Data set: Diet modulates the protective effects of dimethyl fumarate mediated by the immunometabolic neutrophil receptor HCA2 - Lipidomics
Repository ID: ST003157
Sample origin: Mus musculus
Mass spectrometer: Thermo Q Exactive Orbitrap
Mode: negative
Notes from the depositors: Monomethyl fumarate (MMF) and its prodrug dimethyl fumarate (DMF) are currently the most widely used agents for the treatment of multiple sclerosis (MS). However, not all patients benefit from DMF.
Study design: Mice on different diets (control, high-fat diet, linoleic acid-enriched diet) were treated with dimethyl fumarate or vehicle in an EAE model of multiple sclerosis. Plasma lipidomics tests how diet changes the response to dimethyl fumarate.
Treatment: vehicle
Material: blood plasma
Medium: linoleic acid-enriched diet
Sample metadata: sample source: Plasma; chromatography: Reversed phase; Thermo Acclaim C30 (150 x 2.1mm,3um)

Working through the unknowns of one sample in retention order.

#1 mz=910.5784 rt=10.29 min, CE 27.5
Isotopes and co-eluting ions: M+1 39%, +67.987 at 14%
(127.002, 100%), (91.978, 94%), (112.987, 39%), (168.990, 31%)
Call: Ion formula probably C47H86NNaO12P-. Another ion of the same compound would help confirm this. Confidence 0.79.
Fragment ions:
  127.002 C3H4NaO4-

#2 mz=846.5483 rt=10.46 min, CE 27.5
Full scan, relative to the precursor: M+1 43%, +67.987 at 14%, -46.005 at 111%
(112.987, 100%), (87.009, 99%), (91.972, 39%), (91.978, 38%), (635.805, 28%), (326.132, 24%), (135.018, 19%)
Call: Ion formula probably C44H81NO12P-. Another ion of the same compound would help confirm this. Confidence 0.61.
Fragment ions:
  112.987 C4HO4-
  87.009 C3H3O3-

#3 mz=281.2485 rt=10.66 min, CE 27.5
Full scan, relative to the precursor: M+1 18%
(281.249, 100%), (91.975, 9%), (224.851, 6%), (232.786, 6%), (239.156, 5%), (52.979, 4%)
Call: Ion formula probably C18H33O2-. May be an in-source fragment.

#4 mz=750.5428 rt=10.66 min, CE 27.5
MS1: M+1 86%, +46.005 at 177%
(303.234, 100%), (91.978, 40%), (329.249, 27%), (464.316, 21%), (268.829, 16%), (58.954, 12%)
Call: Ion C43H77NO7P-, likely [M-H]- of C43H78NO7P; structure open. Confidence 0.81.
Fragment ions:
  464.316 C23H47NO6P-
  329.249 C22H33O2-
  303.234 C20H31O2-

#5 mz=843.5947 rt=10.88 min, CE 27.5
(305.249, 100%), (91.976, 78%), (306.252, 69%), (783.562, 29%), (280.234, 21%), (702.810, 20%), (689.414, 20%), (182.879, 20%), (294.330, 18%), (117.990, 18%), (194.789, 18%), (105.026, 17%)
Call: Ion formula probably C46H85NO10P-.

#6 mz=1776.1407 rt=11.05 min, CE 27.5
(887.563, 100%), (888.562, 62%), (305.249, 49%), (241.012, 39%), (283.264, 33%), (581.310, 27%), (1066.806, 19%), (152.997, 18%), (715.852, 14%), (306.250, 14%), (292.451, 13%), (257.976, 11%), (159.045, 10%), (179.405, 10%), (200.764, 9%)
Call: Ion formula probably C94H169O26P2-. Much of the strong signal is not assigned to this ion.

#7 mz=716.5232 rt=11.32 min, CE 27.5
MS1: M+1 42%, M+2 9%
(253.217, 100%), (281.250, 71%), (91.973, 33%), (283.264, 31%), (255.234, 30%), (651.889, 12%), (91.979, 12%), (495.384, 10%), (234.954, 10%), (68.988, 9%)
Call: Ion C39H75NO8P-, likely [M-H]- of C39H76NO8P; structure open. Confidence 0.96.
Fragment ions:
  495.384 C26H56O6P-
  283.264 C18H35O2-
  281.250 C18H33O2-
  255.234 C16H31O2-
  253.217 C16H29O2-

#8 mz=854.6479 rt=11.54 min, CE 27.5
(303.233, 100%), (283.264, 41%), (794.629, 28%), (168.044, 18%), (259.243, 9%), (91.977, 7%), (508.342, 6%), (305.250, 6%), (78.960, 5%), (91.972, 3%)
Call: Probably SM 42:4;O2, C47H89N2O6P, as [M+HCOO]-. What was isolated is the M+1 isotope of that ion. Confidence 0.81. The spectrum may be mixed.

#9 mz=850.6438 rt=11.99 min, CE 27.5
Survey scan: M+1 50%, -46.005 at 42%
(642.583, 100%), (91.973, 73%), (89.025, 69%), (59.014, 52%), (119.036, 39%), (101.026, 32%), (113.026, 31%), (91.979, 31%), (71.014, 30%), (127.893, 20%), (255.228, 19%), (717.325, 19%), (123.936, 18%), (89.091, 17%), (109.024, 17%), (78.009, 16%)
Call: Small ions: 113.026 C5H5O3-, 89.025 C3H5O3-, 71.014 C3H3O2-, 59.014 C2H3O2-. Commonly read as 113.026 (hexuronic acid or hexose fragment), 89.025 (lactate), though other structures fit. No formula scored well. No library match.

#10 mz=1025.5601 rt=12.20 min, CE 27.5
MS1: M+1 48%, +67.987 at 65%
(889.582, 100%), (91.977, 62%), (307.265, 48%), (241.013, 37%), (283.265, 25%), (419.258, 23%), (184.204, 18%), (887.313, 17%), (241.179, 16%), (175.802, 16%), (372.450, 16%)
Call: Ion formula probably C51H87NaO17P-. Another ion of the same compound would help confirm this.

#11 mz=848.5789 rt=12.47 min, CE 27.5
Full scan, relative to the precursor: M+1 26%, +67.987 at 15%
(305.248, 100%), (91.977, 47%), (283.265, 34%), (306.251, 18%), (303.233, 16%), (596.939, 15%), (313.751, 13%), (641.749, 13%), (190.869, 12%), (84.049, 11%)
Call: Probably PC 40:6;O, C48H84NO9P, as [M-H]-. Confidence 0.70.
Fragment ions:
  305.248 C20H33O2-
  303.233 C20H31O2-
  283.265 C18H35O2-

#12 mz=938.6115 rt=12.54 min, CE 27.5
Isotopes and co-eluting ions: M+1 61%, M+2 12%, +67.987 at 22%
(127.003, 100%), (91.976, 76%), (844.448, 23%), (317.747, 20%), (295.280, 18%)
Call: Ion formula probably C49H90NNaO12P-. Another ion of the same compound would help confirm this. Confidence 0.74.

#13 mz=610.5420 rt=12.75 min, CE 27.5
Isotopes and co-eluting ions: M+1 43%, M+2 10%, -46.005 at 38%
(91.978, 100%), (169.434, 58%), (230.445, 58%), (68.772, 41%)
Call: Ion formula probably C37H72NO5-. This scan alone may not settle the call. Much of the strong signal is not assigned to this ion.

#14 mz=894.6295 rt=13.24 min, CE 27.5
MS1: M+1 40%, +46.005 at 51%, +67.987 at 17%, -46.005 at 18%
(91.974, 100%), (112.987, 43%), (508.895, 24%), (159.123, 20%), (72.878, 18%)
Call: Composition C48H87F3NO10-; not identified further. Another ion of the same compound would help confirm this.

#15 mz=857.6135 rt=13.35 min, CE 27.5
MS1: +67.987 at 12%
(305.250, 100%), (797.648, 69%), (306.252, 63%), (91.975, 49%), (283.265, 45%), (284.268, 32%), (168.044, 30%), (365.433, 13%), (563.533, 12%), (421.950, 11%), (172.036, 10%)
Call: Probably PC 38:3, C46H86NO8P, as [M+HCOO]-. What was isolated is the M+1 isotope of that ion. Confidence 0.76.

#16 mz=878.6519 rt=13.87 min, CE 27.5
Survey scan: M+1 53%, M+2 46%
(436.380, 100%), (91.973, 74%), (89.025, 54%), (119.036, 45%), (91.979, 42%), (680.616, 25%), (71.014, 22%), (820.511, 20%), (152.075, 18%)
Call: Small ions: 89.025 C3H5O3-, 71.014 C3H3O2-. Commonly read as 89.025 (lactate), though other structures fit. No formula scored well. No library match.

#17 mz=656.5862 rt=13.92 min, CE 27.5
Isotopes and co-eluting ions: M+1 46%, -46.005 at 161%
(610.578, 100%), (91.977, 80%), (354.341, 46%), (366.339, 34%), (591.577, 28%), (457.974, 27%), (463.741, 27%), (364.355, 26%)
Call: Ion formula probably C39H78NO6-.

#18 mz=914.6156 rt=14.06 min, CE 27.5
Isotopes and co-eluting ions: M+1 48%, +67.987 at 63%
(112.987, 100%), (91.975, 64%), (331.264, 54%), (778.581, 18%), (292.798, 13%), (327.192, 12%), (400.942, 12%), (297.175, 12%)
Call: Ion formula probably C47H90NNaO12P-. Another ion of the same compound would help confirm this. Confidence 0.86.

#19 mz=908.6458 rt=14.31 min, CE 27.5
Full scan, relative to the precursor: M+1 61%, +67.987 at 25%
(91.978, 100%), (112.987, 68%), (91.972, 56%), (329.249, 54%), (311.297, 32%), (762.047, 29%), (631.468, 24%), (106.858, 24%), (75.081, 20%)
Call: Composition C49H89F3NO10-; not identified further. Another ion of the same compound would help confirm this. Much of the strong signal is not assigned to this ion.
